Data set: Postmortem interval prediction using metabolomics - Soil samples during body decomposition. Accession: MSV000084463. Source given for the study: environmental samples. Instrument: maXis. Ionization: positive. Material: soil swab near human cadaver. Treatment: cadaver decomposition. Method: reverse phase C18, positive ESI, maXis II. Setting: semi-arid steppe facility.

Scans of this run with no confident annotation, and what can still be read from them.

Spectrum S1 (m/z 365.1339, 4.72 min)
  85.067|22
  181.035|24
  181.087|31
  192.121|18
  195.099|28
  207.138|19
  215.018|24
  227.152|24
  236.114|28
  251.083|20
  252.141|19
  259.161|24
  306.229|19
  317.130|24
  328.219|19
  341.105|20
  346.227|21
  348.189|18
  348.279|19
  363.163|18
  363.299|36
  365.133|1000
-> Ion formula probably C20H22NaO5+. This ion alone may not settle the call.

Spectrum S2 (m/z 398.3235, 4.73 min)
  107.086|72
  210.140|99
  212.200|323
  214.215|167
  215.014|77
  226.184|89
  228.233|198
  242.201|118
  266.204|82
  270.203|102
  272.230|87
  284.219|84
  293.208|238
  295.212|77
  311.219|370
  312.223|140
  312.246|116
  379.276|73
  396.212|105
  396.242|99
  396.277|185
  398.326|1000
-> By mass alone: 107.086 C8H11+. Ranked ion formulas (unconfirmed): C23H44NO4+, score 0.41.

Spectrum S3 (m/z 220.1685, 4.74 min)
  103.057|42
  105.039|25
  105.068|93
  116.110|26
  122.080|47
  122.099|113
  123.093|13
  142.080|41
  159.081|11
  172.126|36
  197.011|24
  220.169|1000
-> Ion formula C14H22NO+; adduct and structure open.

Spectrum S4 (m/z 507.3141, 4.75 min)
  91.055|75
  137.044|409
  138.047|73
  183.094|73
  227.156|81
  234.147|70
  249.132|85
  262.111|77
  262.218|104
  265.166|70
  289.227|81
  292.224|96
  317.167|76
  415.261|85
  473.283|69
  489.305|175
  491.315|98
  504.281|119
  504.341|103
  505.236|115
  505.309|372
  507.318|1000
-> Precursor loses H2O to 489.305.

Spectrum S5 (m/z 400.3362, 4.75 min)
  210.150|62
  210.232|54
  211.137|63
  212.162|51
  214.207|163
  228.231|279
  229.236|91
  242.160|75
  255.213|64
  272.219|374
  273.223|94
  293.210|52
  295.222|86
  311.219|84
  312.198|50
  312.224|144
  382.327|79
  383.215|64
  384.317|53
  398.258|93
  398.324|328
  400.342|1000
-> Precursor loses H2O to 382.327. Ranked ion formulas (unconfirmed): C23H46NO4+, score 0.53. The first would be C23H45NO4 as [M+H]+. Assuming C23H46NO4+: main product ions: 382.327 C23H44NO3+, 272.219 C15H30NO3+, 228.231 C14H30NO+, 212.162 C12H22NO2+, 210.150 C12H20NO2+.

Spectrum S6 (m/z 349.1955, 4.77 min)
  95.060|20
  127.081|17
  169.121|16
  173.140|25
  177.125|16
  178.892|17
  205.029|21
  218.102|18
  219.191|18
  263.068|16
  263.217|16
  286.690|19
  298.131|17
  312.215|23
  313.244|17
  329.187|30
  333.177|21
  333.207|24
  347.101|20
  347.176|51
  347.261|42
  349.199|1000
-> Ion formula C18H30NaO5+; adduct and structure open. This ion alone may not settle the call.

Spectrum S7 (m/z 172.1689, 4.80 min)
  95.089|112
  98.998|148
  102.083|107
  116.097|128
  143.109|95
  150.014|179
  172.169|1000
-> Ion formula probably C10H22NO+.

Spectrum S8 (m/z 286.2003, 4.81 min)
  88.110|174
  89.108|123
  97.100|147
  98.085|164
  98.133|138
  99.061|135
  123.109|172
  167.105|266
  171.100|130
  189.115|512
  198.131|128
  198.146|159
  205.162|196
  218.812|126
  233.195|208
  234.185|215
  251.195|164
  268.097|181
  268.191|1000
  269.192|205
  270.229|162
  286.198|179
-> Ion formula probably C15H28NO4+. Much of the strong signal is not assigned to this ion.

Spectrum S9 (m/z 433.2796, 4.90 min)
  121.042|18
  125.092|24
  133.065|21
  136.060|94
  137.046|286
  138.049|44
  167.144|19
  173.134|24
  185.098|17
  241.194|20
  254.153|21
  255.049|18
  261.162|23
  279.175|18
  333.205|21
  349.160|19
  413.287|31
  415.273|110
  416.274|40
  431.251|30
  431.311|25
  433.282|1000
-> Precursor loses H2O to 415.273. Ranked ion formulas (unconfirmed): C23H37N4O4+, score 0.46.

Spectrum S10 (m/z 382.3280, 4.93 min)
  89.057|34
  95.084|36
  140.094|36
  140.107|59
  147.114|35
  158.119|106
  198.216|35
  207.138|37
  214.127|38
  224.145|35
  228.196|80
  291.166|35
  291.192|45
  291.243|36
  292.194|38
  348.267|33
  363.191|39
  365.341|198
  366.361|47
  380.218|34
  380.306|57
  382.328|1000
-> Ion formula probably C23H44NO3+. This scan alone may not settle the call.

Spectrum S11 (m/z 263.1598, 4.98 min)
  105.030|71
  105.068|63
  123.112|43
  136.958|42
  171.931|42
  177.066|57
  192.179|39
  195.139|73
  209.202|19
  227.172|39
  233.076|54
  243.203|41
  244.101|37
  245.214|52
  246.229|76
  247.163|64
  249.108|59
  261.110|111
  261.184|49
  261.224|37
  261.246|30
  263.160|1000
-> Ion formula probably C14H24NaO3+. This ion alone may not settle the call.

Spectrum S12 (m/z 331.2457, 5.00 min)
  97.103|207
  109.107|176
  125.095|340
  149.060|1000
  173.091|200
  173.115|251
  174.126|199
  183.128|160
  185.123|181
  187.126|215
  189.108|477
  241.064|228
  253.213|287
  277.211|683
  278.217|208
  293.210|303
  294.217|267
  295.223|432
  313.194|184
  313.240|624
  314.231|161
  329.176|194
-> Ion formula probably C18H35O5+. This ion alone may not settle the call.

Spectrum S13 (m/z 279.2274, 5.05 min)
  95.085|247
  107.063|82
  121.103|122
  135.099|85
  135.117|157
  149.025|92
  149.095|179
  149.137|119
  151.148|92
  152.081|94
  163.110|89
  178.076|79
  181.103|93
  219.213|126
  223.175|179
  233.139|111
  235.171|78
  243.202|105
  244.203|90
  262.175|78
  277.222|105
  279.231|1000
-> Ion formula probably C18H31O2+. This scan alone may not settle the call.

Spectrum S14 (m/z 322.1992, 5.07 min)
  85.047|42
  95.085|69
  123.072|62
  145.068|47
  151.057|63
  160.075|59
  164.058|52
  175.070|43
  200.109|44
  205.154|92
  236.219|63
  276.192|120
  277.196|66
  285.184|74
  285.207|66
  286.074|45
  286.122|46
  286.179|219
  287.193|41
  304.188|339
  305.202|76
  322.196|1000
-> Precursor loses H2O to 304.188, 2 H2O to 286.179, CH2O2 to 276.192.

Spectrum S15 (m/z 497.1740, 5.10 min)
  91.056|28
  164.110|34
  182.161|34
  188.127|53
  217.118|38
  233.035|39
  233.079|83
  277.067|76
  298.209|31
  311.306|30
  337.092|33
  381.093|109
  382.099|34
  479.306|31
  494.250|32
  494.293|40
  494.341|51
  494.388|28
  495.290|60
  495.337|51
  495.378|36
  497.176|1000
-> Ion formula C25H30NaO9+; adduct and structure open. This scan alone may not settle the call.

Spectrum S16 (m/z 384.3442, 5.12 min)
  132.103|24
  168.095|23
  168.131|23
  198.226|42
  199.225|26
  212.237|455 "C14H30N+"
  213.241|41
  224.192|22
  242.136|33
  242.209|636 "C14H28NO2+"
  243.213|169
  285.170|67
  293.203|25
  294.205|30
  295.212|27
  296.226|35
  367.228|49
  367.244|48
  382.238|29
  382.289|33
  382.328|49
  384.343|1000 "C23H46NO3+ precursor"
-> Ion formula probably C23H46NO3+. This scan alone may not settle the call.

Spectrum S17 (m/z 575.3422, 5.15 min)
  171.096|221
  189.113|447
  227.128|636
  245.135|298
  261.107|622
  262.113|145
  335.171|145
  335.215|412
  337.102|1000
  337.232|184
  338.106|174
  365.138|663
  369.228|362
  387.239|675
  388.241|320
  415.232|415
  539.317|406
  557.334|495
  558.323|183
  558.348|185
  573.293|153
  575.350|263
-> Ion formula probably C29H51O11+.

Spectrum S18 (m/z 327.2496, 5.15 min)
  95.085|156 "C7H11+"
  97.064|106 "C6H9O+"
  109.103|155 "C8H13+"
  113.092|114
  121.103|125 "C9H13+"
  123.037|130
  123.114|153
  135.116|91 "C10H15+"
  137.094|106 "C9H13O+"
  147.117|109 "C11H15+"
  151.108|90
  151.152|184
  161.133|182 "C12H17+"
  217.194|999 "C16H25+"
  235.163|99
  235.205|1000 "C16H27O+ (loss of C3H8O3)"
  236.202|146
  237.219|152 "C16H29O+ (loss of C3H6O3)"
  291.201|101
  293.217|145
  309.206|174
  309.238|170
-> Tentatively the lipid MG 16:2 (C19H34O4, [M+H]+).

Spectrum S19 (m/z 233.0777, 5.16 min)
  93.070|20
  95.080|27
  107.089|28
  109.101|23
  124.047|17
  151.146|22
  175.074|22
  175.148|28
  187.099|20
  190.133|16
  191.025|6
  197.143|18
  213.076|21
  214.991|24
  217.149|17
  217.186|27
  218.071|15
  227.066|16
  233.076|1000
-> Ion formula probably C11H14NaO4+. This ion alone may not settle the call.

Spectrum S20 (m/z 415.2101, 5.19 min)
  91.051|44
  97.065|35
  105.073|50
  107.087|57 "C8H11+"
  114.129|51
  119.065|140
  119.085|1000 "C9H11+"
  120.072|41
  120.090|75
  129.052|38
  135.080|116 "C9H11O+"
  147.067|70 "C6H11O4+"
  186.104|36
  228.193|36
  254.251|139
  255.257|53
  276.196|68
  281.121|32
  282.140|33
  398.316|44
  413.268|94
  415.213|114 "C22H32NaO6+ precursor"
-> [M+Na]+ of C22H32O6; a weak lead is CC(=O)OCC(=CC(=O)O)CCC1C(C=O)=CC(O)C2C(C)(C)CCCC12C or something close to it.
Structure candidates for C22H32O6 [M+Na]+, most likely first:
- CC(=O)OCC(=CC(=O)O)CCC1C(C=O)=CC(O)C2C(C)(C)CCCC12C 0.43
- other 0.57

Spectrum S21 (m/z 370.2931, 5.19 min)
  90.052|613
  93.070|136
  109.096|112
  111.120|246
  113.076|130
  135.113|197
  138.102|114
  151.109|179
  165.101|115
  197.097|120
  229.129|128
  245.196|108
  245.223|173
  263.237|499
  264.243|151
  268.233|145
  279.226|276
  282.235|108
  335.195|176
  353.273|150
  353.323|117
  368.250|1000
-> Ion formula probably C21H40NO4+. Much of the strong signal is not assigned to this ion.

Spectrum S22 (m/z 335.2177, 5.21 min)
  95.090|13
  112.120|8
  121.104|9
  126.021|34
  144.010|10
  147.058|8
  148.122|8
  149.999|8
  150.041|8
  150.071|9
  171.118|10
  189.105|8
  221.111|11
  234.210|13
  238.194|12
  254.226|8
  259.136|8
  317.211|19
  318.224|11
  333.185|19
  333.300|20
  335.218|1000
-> Ion formula probably C18H32NaO4+. This ion alone may not settle the call.
